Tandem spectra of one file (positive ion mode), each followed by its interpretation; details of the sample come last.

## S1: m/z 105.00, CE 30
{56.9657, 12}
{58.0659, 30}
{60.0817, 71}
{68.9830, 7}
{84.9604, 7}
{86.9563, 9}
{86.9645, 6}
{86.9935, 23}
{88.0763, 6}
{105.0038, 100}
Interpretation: Unknown. It comes off at 4.8 min.

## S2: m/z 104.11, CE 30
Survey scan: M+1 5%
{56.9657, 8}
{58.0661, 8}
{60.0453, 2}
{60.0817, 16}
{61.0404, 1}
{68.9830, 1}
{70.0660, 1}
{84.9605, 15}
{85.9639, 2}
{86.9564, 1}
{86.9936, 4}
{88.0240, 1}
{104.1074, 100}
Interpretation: Unknown. It comes off at 4.8 min.

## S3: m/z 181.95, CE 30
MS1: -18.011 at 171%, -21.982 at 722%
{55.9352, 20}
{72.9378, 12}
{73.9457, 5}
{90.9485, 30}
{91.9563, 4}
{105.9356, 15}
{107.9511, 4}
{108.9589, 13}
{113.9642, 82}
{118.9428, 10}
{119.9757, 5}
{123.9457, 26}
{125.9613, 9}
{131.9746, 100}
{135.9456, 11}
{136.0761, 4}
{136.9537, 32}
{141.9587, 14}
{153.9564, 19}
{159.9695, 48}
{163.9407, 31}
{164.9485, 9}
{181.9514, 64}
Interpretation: Likely inorganic or metal-containing ion. It comes off at 4.8 min.

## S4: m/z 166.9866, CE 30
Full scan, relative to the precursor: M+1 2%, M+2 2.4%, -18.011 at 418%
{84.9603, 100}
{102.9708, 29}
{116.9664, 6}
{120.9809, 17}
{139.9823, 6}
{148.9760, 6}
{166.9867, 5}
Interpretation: Likely inorganic or metal-containing ion. It comes off at 4.8 min.

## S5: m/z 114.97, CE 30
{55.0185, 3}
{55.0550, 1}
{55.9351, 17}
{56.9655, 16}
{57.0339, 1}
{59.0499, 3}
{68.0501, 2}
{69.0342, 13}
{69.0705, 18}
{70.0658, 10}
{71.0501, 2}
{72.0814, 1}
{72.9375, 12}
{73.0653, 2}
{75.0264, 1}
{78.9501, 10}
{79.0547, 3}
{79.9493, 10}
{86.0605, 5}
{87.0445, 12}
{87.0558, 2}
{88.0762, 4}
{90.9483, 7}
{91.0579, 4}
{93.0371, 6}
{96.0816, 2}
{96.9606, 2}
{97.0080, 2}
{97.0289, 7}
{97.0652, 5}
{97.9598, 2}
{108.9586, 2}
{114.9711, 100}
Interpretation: Unknown. The spectrum may be mixed. It comes off at 4.8 min.

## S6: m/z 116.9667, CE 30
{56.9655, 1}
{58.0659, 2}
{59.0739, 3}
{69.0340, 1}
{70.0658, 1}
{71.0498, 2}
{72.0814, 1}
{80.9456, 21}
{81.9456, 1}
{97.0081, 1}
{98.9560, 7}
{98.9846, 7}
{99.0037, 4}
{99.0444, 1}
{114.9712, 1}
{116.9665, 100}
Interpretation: Unassigned. It comes off at 4.8 min.

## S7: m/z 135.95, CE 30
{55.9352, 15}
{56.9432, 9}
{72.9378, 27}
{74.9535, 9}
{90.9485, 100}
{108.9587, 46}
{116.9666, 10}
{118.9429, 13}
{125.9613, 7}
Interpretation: Likely inorganic or metal-containing ion. It comes off at 4.8 min.

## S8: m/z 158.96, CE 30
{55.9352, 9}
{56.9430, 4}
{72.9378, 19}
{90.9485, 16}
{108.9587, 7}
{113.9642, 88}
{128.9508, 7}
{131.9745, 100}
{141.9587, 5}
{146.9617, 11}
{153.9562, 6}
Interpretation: Likely inorganic or metal-containing ion. It comes off at 4.8 min.

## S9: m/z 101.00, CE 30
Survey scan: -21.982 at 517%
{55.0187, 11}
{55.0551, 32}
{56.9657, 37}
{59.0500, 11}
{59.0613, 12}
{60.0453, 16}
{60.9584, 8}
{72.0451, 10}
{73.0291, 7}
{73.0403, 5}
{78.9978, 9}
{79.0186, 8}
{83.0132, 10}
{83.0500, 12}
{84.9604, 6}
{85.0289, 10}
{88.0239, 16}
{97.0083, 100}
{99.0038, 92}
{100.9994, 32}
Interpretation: No annotation. It comes off at 4.7 min.

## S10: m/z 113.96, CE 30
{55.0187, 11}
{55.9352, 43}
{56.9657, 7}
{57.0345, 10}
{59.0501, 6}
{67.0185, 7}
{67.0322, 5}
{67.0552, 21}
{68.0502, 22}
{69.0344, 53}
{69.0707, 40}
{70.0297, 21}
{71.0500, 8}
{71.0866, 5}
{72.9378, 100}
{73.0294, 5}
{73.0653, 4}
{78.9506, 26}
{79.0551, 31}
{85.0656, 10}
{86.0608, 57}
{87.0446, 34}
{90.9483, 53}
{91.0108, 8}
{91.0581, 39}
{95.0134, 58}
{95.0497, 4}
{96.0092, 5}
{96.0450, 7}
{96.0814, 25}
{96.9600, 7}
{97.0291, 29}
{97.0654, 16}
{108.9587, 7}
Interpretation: Not annotated. It comes off at 4.8 min.

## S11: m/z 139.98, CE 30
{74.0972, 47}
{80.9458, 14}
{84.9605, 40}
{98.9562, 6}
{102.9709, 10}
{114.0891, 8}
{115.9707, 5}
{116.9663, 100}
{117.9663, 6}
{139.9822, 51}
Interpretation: Likely inorganic or metal-containing ion. The spectrum may be mixed. It comes off at 4.8 min.

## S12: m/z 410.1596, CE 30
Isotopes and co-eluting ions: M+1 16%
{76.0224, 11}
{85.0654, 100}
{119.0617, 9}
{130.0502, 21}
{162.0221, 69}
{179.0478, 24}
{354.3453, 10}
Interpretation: Small ions: 130.0502 C5H8NO3+, 85.0654 C5H9O+. It comes off at 4.8 min.

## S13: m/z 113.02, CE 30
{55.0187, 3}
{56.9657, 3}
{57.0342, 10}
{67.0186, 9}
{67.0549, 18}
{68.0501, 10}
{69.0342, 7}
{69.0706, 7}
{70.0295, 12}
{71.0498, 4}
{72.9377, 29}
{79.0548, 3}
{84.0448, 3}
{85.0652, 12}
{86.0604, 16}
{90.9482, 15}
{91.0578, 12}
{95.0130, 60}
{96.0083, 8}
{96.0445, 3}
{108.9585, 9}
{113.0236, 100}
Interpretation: Small ions: 57.0342 C3H5O+. It comes off at 4.8 min.

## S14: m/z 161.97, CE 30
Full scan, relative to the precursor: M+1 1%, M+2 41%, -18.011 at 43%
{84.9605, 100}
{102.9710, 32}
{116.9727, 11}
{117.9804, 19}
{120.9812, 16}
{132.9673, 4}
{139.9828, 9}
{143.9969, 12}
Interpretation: Likely inorganic or metal-containing ion. It comes off at 4.8 min.

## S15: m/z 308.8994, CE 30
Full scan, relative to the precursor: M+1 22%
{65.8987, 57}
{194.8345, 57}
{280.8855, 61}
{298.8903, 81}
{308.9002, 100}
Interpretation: Likely inorganic or metal-containing ion. It comes off at 4.8 min.

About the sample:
Organism: Zea mays
MS platform: Thermo Q Exactive Orbitrap
Study design: Maize plants were grown under different temperature regimes (normal, hot day, hot day and hot night). Developing kernels were sampled at several days after pollination.
Time: 16 days after pollination
Method: positive mode
Material: Maize kernel
Treatment: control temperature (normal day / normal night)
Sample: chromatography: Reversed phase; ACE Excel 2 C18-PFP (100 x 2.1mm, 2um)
Data set: 2014 Biotron Experiment Metabolites
Repository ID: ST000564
